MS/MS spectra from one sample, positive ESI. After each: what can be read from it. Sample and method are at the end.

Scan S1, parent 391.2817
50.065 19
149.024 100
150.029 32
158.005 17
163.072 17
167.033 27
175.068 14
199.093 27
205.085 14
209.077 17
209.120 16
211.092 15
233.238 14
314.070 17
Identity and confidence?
Tentative composition C22H40NaO4+. Much of the strong signal is not assigned to this ion. tR 0.9 min.

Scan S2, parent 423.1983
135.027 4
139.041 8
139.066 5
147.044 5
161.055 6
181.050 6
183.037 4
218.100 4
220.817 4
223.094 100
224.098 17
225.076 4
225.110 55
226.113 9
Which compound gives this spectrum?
Tentative composition C20H32NaO8+. tR 2.5 min.
Fragment ions: 225.110 C10H18NaO4+; 225.076 C11H13O5+; 223.094 C10H16NaO4+; 181.050 C9H9O4+; 147.044 C9H7O2+

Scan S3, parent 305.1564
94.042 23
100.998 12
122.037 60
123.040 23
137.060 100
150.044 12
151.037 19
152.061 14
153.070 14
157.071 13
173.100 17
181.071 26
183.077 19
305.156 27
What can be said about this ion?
Not annotated. tR 2.6 min.

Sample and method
Organism listed for the study: Homo sapiens
Instrument: maXis
Study design: Swab samples were collected from a laptop surface and analysed by LC-MS/MS to profile surface chemistry.
Preparation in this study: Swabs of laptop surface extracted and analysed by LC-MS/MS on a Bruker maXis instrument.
Run details: setting: laptop surface; material: laptop surface swab
Study: laptop v3
Repository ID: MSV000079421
